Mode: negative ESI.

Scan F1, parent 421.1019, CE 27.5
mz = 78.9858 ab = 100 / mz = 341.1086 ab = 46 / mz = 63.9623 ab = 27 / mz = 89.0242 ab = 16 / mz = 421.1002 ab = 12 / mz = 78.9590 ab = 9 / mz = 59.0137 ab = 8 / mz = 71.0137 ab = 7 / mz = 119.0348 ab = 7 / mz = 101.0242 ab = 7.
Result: Candidate ion formulas, none certain: C13H25O13S-, score 0.54. The first would be C12H24O11S as [M+HCOO]-. By mass alone: 89.0242 C3H5O3-, 71.0137 C3H3O2-, 59.0137 C2H3O2-. Often a marker: 89.0242 (lactate); isomers are possible.

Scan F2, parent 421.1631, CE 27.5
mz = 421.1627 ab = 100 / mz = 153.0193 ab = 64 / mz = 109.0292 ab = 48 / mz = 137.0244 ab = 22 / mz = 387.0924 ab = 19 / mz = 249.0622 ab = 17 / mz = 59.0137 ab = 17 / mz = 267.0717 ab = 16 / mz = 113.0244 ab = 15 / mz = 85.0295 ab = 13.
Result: Candidate ion formulas, none certain: C18H30O9P-, score 0.64. The first would be C18H31O9P as [M-H]-. By mass alone: 113.0244 C5H5O3-, 85.0295 C4H5O2-, 59.0137 C2H3O2-. Often a marker: 113.0244 (hexuronic acid or hexose fragment); isomers are possible.

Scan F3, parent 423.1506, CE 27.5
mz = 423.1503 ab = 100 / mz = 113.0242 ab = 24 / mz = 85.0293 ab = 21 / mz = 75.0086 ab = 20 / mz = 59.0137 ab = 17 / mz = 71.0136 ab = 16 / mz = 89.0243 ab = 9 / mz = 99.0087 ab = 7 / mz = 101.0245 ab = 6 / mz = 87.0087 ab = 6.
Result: Likely formula C17H28O12 ([M-H]-, ion C17H27O12-).

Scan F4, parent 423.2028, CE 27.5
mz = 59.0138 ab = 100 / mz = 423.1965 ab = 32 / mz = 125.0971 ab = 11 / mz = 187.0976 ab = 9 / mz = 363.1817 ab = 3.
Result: Fragments: 125.0971 C8H13O-, 59.0138 C2H3O2-. Likely formula C22H32O8 ([M-H]-, ion C22H31O8-).

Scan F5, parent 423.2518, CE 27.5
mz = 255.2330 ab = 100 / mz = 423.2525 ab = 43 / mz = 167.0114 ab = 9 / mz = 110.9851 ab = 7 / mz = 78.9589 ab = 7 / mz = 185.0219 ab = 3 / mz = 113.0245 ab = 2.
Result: Fragment formulas: 255.2330 C16H31O2-, 167.0114 C4H8O5P-, 110.9851 CH4O4P-, 78.9589 O3P-. [M-H]- of C20H41O7P; a weak lead is CCCCCCCCCCCCCCCC(=O)OCC(O)COP(=O)(O)OC or something close to it. Likely class: Glycerophospholipids.
Candidates for C20H41O7P [M-H]-, with the chance of each: CCCCCCCCCCCCCCCC(=O)OCC(O)COP(=O)(O)OC (56%); CCCCCCCCCCCCCCCC(=O)OC(CO)COP(=O)(O)OC (in silico) (4%); (2-methoxy-3-phosphonooxypropyl) hexadecanoate, CCCCCCCCCCCCCCCC(=O)OCC(COP(=O)(O)O)OC (4%); none of these (36%)

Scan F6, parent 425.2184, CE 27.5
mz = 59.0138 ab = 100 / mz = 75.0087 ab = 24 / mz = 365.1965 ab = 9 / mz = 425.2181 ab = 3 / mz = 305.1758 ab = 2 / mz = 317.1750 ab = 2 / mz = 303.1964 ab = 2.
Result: Likely formula C22H34O8 ([M-H]-, ion C22H33O8-).
Candidates for C22H34O8 [M-H]-, with the chance of each: junceellolide G, CC(=O)OC1C2C(C)(O)CCC(O)C2(C)C(O)CCC(C)=CC2OC(=O)C(C)C21O (17%); none of these (83%)

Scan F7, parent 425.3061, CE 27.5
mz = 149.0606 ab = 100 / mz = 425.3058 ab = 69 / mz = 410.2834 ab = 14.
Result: Likely formula C28H42O3 ([M-H]-, ion C28H41O3-).

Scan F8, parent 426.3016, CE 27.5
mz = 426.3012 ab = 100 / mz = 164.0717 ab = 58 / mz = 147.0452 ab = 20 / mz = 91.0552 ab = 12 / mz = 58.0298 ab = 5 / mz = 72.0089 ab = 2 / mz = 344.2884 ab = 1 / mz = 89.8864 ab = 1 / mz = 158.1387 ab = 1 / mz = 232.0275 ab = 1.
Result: A weak lead: FA 18:2 amide of phenylalanine, C27H41NO3, [M-H]-.

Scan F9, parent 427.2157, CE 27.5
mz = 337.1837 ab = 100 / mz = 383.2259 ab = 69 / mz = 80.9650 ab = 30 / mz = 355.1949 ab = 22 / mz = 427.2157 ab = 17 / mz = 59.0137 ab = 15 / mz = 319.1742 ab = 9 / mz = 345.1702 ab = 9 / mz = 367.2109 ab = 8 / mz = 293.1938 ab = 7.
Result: Candidate ion formulas, none certain: C22H35O6S-, score 0.44. Precursor loses CO2 to 383.2259. By mass alone: 59.0137 C2H3O2-.

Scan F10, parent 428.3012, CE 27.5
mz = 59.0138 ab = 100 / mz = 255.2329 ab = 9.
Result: Assigned ions: 255.2329 C16H31O2-, 59.0138 C2H3O2-. Likely formula C23H43NO6 ([M-H]-, ion C23H42NO6-).

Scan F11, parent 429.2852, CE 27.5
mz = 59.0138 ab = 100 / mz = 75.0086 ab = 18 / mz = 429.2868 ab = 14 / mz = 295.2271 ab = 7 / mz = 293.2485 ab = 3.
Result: Best ion formula, uncertain: C23H41O7-.

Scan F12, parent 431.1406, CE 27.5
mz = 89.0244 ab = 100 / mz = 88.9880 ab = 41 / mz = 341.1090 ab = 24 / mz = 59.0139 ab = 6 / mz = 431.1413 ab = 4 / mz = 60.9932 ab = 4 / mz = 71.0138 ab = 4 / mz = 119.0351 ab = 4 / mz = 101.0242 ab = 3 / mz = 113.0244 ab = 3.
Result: Fragment formulas: 341.1090 C12H21O11-, 89.0244 C3H5O3-, 88.9880 C2HO4-. Best ion formula, uncertain: C15H27O14-.

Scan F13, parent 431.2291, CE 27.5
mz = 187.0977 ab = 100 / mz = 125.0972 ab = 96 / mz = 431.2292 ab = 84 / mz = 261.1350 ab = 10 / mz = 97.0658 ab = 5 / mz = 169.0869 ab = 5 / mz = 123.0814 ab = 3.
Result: Best ion formula, uncertain: C21H35O9-.

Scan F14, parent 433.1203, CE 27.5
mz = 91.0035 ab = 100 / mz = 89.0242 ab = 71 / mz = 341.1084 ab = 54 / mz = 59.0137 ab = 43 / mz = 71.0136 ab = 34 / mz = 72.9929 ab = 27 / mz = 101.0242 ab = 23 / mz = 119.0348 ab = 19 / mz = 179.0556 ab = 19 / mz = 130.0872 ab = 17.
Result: Peaks explained: 91.0035 C2H3O4-, 89.0242 C3H5O3-. Best ion formula, uncertain: C14H25O15-.

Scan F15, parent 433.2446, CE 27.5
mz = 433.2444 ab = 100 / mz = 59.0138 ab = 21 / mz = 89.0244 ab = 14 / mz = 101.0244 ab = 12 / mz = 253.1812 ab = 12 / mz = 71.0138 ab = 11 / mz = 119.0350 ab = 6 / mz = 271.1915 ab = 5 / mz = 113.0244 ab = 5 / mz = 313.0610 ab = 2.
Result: Likely formula C21H38O9 ([M-H]-, ion C21H37O9-).

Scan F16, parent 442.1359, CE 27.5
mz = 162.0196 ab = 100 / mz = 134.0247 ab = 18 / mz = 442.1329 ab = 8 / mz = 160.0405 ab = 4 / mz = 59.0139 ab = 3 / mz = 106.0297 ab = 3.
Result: Candidate ion formulas, none certain: C19H24NO11-, score 0.78; C23H25ClN3O2S-, score 0.17. The first would be C19H25NO11 as [M-H]-.

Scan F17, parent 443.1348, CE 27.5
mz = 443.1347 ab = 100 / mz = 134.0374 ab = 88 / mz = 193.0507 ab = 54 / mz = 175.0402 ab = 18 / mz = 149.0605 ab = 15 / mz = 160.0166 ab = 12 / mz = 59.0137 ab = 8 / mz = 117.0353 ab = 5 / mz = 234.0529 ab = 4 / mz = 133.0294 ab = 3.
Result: Assigned ions: 193.0507 C10H9O4-, 175.0402 C10H7O3-, 149.0605 C9H9O2-, 117.0353 C8H5O-, 59.0137 C2H3O2-. Likely Diferuloyl glycerol, COc1cc(C=CC(=O)OCC(O)COC(=O)C=Cc2ccc(O)c(OC)c2)ccc1O or a close isomer (C23H24O9, [M-H]-).
Candidates for C23H24O9 [M-H]-, with the chance of each: Diferuloyl glycerol, COc1cc(C=CC(=O)OCC(O)COC(=O)C=Cc2ccc(O)c(OC)c2)ccc1O (13%); none of these (87%)

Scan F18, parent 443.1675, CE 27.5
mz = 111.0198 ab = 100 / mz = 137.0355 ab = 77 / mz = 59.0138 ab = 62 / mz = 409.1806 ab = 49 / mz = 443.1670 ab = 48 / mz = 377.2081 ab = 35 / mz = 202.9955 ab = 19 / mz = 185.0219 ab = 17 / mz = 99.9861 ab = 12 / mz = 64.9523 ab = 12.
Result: Candidate ion formulas, none certain: C20H31N2O5S2-, score 0.66. The first would be C20H32N2O5S2 as [M-H]-. If C20H31N2O5S2-: fragments: 409.1806 C20H29N2O5S-, 137.0355 C6H5N2O2-, 111.0198 C4H3N2O2-, 59.0138 C2H3O2-. Precursor loses H2S to 409.1806.

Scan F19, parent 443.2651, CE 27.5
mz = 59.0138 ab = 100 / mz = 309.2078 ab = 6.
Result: Fragments: 309.2078 C18H29O4-, 59.0138 C2H3O2-. Best ion formula, uncertain: C23H39O8-.

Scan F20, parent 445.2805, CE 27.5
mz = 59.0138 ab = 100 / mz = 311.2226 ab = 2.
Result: Best ion formula, uncertain: C23H41O8-.

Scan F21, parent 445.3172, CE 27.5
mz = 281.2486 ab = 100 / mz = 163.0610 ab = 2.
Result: Likely formula C24H46O7 ([M-H]-, ion C24H45O7-). Likely class: Fatty Acyls.

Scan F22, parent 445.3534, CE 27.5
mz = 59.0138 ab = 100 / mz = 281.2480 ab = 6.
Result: Best ion formula, uncertain: C25H49O6-.

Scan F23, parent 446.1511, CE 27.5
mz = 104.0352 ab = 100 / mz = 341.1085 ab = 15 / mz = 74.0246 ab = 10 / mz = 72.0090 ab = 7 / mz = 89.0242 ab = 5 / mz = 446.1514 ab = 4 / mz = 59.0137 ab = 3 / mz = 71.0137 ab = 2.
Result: Main product ions: 341.1085 C12H21O11-, 104.0352 C3H6NO3-, 74.0246 C2H4NO2-. Best ion formula, uncertain: C15H28NO14-.

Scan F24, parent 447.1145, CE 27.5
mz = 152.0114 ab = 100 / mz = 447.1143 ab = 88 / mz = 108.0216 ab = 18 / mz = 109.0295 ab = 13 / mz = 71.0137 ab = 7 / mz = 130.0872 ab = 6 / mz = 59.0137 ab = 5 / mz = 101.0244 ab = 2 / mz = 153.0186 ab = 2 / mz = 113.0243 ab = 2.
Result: [M-H]- of C18H24O13; a weak lead is O=C(O)c1cc(OC2OC(CO)C(O)C(O)C2OC2OCC(O)(CO)C2O)ccc1O or something close to it. Likely class: Organooxygen compounds.
Candidates for C18H24O13 [M-H]-, with the chance of each: O=C(O)c1cc(OC2OC(CO)C(O)C(O)C2OC2OCC(O)(CO)C2O)ccc1O (64%); none of these (36%)

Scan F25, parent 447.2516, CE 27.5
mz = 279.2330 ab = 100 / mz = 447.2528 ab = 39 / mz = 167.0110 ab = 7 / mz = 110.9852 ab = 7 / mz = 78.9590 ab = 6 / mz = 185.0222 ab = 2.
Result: Fragments: 279.2330 C18H31O2-, 167.0110 C4H8O5P-, 110.9852 CH4O4P-. [M-H]- of C22H41O7P; a weak lead is CCCCCC=CCC=CCCCCCCCC(=O)OCC(O)COP(=O)(O)OC or something close to it.
Candidates for C22H41O7P [M-H]-, with the chance of each: CCCCCC=CCC=CCCCCCCCC(=O)OCC(O)COP(=O)(O)OC (56%); CCCCCC=CCC=CCCCCCCCC(=O)OC(CO)COP(=O)(O)OC (in silico) (6%); none of these (38%)

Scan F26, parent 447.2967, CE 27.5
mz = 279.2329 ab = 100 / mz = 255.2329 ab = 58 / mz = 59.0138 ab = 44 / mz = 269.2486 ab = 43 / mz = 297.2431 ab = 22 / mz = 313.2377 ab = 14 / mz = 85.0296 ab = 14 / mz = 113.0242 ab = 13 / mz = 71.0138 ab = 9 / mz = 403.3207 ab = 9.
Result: Fragments: 279.2329 C18H31O2-, 255.2329 C16H31O2-. Best ion formula, uncertain: C23H43O8-.
Candidates for C22H42O6 [M+HCOO]-, with the chance of each: Span 40, CCCCCCCCCCCCCCCC(=O)OCC(O)C1OCC(O)C1O (30%); none of these (70%)

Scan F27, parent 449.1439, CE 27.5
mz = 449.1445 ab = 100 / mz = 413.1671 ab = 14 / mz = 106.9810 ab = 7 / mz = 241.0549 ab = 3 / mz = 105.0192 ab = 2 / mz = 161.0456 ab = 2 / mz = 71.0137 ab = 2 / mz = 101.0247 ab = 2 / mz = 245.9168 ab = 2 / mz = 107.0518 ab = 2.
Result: Precursor loses HCl to 413.1671. By mass alone: 105.0192 C3H5O4-, 101.0247 C4H5O3-, 71.0137 C3H3O2-.

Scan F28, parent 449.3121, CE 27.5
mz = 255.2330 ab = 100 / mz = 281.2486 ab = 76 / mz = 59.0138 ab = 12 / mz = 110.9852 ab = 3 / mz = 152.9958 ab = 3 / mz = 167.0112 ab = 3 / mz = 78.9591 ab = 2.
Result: Candidate ion formulas, none certain: C23H45O8-, score 0.84. By mass alone: 59.0138 C2H3O2-.

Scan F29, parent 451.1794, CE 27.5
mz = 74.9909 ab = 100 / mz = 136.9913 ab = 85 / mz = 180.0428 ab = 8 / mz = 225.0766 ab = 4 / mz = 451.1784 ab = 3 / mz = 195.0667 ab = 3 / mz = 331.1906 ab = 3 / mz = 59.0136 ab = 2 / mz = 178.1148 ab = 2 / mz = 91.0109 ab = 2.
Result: Candidate ion formulas, none certain: C23H31O7S-, score 0.85. The first would be C23H32O7S as [M-H]-.

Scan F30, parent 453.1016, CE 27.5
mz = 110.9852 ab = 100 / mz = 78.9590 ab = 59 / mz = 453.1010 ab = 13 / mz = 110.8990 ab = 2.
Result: Fragments: 110.9852 CH4O4P-, 78.9590 O3P-. Likely formula C13H27O15P ([M-H]-, ion C13H26O15P-).

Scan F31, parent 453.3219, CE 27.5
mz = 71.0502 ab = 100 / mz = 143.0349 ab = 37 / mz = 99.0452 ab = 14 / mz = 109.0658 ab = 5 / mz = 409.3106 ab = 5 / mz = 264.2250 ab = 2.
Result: Best ion formula, uncertain: C26H45O6-.

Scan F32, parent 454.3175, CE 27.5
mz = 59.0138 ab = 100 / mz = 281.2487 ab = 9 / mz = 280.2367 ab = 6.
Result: Candidate ion formulas, none certain: C25H44NO6-, score 0.80. By mass alone: 59.0138 C2H3O2-.

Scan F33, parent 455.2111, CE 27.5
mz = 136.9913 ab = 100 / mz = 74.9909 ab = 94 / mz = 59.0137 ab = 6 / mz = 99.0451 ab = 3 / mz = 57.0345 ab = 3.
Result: Candidate ion formulas, none certain: C23H35O7S-, score 0.75. The first would be C23H36O7S as [M-H]-. By mass alone: 59.0137 C2H3O2-.

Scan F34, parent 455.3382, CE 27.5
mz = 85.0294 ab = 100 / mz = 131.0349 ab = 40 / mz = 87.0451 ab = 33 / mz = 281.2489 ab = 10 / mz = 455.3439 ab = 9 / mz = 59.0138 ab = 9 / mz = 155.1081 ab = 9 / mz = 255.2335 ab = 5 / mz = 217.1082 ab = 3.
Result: By mass alone: 87.0451 C4H7O2-, 85.0294 C4H5O2-, 59.0138 C2H3O2-.

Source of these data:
Species named by the depositors: Oryza sativa
Instrument: Q Exactive
Project: Reference metabolome of Oryza sativa, several tissues, redundant spectra removed
